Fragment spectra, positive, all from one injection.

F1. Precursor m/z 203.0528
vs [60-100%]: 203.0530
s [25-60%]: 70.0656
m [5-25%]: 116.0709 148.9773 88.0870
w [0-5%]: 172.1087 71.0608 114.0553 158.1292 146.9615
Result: Small ions: 71.0608 C3H7N2+. Observed at 61 s.

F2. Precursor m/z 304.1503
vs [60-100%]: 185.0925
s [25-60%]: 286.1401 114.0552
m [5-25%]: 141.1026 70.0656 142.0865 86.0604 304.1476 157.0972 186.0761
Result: Likely Nicotianamine, NC(CCNC(CCN1CCC1C(=O)O)C(=O)O)C(=O)O (C12H21N3O6, [M+H]+). Observed at 63 s.
Chance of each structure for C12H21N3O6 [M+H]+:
- Nicotianamine, NC(CCNC(CCN1CCC1C(=O)O)C(=O)O)C(=O)O: 0.76
- other: 0.24
Annotated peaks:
- 70.0656 C4H8N+
- 86.0604 C4H8NO+
- 114.0552 C5H8NO2+ (piece *CN1CCC1C(=O)O)
- 141.1026 C7H13N2O+ (C5H9NO5 lost)
- 142.0865 C7H12NO2+ (C5H10N2O4 lost)
- 157.0972 C7H13N2O2+ (C5H9NO4 lost)
- 185.0925 C8H13N2O3+ (C4H9NO3 lost)
- 186.0761 C8H12NO4+ (piece *C(CCN1CCC1C(=O)O)C(=O)O)
- 286.1401 C12H20N3O5+ (H2O lost)
- 304.1476 precursor

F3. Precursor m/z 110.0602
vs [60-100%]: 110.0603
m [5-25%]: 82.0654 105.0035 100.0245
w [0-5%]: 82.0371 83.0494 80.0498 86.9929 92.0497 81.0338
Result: Ion formula C6H8NO+; adduct and structure open. Observed at 60 s.

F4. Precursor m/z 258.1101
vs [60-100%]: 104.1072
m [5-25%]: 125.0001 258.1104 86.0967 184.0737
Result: Formula candidates: C8H21NO6P+ (score 0.69, explains 100%); C10H21KNO4+ (score 0.13, explains 100%); C13H17NNaO3+ (score 0.08, explains 100%). Assuming C8H21NO6P+: fragment formulas: 184.0737 C5H15NO4P+, 125.0001 C2H6O4P+, 104.1072 C5H14NO+, 86.0967 C5H12N+. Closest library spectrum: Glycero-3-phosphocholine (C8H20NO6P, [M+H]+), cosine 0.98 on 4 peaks; too weak to name it. Observed at 66 s.

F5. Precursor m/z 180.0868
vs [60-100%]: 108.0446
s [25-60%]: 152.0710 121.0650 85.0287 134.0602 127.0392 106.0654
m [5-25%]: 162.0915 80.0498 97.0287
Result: Best ion formula, uncertain: C6H14NO5+. Observed at 71 s.
Chance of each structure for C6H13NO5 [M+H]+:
- 2-amino-6-(hydroxymethyl)oxane-3,4,5-triol, NC1OC(CO)C(O)C(O)C1O: 0.32
- Scyllo-inosamine, NC1C(O)C(O)C(O)C(O)C1O: 0.05
- 2-amino-5-[(1R)-1,2-dihydroxyethyl]oxolane-3,4-diol, NC1OC(C(O)CO)C(O)C1O: 0.03
- other: 0.60
Annotated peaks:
- 80.0498 C5H6N+ (CH8O5 lost)
- 85.0287 C4H5O2+ (C2H9NO3 lost)
- 97.0287 C5H5O2+ (CH9NO3 lost)
- 108.0446 C6H6NO+ (H8O4 lost)
- 127.0392 C6H7O3+ (2 H2O + NH3 lost)

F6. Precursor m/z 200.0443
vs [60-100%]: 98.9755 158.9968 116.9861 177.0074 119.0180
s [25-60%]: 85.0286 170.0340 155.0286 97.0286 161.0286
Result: Probably not a sample metabolite as such: calcium adduct ion, CaC4H13N2O3Na+. Observed at 66 s.

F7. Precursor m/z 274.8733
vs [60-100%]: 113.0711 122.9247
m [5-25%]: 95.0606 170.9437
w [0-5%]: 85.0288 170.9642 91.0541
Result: Unknown. Observed at 56 s.

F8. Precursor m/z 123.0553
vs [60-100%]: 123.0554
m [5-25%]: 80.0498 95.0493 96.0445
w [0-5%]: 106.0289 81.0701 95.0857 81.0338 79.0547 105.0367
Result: Tentatively Nicotinamide, NC(=O)c1cccnc1 (C6H6N2O, [M+H]+). Observed at 73 s.
Chance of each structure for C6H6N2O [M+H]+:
- Nicotinamide, NC(=O)c1cccnc1: 0.51
- other: 0.49
Annotated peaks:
- 80.0498 C5H6N+ (HNCO lost)
- 96.0445 C5H6NO+ (HCN lost)
- 106.0289 C6H4NO+ (NH3 lost)
- 123.0554 precursor

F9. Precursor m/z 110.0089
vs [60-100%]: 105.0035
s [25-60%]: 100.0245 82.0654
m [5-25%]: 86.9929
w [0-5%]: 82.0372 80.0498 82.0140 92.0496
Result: Probably not a sample metabolite as such: magnesium adduct ion, MgC3H4NO2+. Observed at 57 s.

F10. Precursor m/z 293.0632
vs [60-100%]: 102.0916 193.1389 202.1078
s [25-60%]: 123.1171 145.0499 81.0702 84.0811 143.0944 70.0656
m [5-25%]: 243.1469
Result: Small ions: 102.0916 C5H12NO+, 84.0811 C5H10N+, 81.0702 C6H9+, 70.0656 C4H8N+. Observed at 72 s.

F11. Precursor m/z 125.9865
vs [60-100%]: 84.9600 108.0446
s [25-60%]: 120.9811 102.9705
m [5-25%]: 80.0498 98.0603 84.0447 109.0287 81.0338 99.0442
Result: Probably not a sample metabolite as such: calcium adduct ion, CaC3H4NO2+. Observed at 58 s.

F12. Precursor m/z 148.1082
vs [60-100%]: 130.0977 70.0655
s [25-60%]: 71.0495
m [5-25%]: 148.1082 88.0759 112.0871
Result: Likely 2-(4,4-dihydroxybutyl)guanidine, NC(N)=NCCCC(O)O (C5H13N3O2, [M+H]+). Likely class: Organonitrogen compounds. Observed at 65 s.
Chance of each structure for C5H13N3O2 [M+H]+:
- 2-(4,4-dihydroxybutyl)guanidine, NC(N)=NCCCC(O)O: 0.72
- other: 0.28
Annotated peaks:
- 70.0655 C4H8N+ (CH6N2O2 lost)
- 71.0495 C4H7O+ (CH7N3O lost)
- 88.0759 C4H10NO+ (CH4N2O lost)
- 112.0871 C5H10N3+ (2 H2O lost)
- 130.0977 C5H12N3O+ (H2O lost)
- 148.1082 precursor

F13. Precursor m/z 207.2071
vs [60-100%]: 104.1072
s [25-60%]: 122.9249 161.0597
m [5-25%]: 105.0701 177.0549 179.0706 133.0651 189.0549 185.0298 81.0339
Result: Best ion formula, uncertain: C10H27N2O2+. This scan alone may not settle the call. Observed at 57 s.

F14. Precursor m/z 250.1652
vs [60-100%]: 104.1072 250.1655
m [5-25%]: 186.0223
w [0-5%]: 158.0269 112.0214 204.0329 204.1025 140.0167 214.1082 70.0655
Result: Mass differences fit C6H10O4 to 104.1072. Small ions: 104.1072 C5H14NO+. Formula candidates: C11H24NO5+ (score 0.15, explains 45%). Observed at 60 s.

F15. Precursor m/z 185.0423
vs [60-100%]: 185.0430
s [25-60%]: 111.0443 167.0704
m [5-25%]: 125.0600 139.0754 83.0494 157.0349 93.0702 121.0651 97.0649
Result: Small ions: 83.0494 C5H7O+. Observed at 56 s.

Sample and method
Sample origin: Solanum lycopersicum
MS platform: Q Exactive
Study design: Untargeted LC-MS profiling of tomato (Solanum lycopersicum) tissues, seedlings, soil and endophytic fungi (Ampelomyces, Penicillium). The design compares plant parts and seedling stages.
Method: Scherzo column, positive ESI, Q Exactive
Material: Core
Extract: methanol-water (1:1)
Title: Tomato Endophyte Positive Mode
Tags: Tomato, Endophyte
